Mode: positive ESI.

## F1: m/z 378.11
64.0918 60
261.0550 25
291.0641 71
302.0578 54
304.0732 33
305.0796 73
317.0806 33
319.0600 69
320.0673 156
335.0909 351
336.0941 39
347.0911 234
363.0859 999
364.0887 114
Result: Not annotated. Eluted at 5.3 min.

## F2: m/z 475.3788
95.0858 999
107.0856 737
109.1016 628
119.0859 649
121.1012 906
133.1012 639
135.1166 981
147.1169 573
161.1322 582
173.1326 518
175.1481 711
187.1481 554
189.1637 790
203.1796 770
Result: By mass alone: 173.1326 C13H17+, 161.1322 C12H17+, 147.1169 C11H15+, 135.1166 C10H15+, 119.0859 C9H11+, 109.1016 C8H13+, 107.0856 C8H11+, 95.0858 C7H11+. Eluted at 5.3 min.

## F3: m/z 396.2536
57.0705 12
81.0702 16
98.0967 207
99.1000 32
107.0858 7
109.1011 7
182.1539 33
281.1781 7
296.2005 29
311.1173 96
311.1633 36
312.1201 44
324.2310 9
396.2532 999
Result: By mass alone: 98.0967 C6H12N+, 81.0702 C6H9+, 57.0705 C4H9+. Eluted at 5.3 min.

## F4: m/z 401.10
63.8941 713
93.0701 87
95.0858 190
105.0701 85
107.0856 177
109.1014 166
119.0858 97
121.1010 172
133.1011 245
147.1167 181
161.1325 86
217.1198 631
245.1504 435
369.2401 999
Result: By mass alone: 161.1325 C12H17+, 147.1167 C11H15+, 119.0858 C9H11+, 109.1014 C8H13+, 107.0856 C8H11+, 105.0701 C8H9+, 95.0858 C7H11+, 93.0701 C7H9+. Eluted at 5.3 min.

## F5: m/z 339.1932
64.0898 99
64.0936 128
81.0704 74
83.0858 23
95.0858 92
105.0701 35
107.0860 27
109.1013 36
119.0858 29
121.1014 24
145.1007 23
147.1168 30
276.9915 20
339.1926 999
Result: By mass alone: 147.1168 C11H15+, 119.0858 C9H11+, 109.1013 C8H13+, 107.0860 C8H11+, 105.0701 C8H9+, 95.0858 C7H11+, 83.0858 C6H11+, 81.0704 C6H9+. Eluted at 5.4 min.

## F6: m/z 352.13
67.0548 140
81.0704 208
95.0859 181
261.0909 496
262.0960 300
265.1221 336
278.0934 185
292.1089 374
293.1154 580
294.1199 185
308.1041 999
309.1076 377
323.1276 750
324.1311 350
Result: By mass alone: 95.0859 C7H11+, 81.0704 C6H9+, 67.0548 C5H7+. Eluted at 5.2 min.

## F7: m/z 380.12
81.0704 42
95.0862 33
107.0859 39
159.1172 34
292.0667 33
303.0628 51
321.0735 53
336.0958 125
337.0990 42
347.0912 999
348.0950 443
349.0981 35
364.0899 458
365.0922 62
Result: Best ion formula, uncertain: C22H19O6+. The selected precursor is its M+1 isotope peak. Eluted at 5.3 min.

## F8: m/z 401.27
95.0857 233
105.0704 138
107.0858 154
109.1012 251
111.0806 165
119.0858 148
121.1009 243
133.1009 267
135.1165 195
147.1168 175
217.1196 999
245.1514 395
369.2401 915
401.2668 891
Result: By mass alone: 147.1168 C11H15+, 135.1165 C10H15+, 119.0858 C9H11+, 111.0806 C7H11O+, 109.1012 C8H13+, 107.0858 C8H11+, 105.0704 C8H9+, 95.0857 C7H11+. Eluted at 5.3 min.

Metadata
Organism or sample type: Euphorbiaceae
Acquired on: Q-Exactive Plus
Preparation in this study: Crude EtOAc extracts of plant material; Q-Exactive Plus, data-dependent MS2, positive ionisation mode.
Material: plant crude extract
Extract: ethyl acetate
Method: Q-Exactive Plus, ddMS2, positive mode
Setting: New Caledonia
Project: New Caledonian Euphorbiaceae part1
Accession: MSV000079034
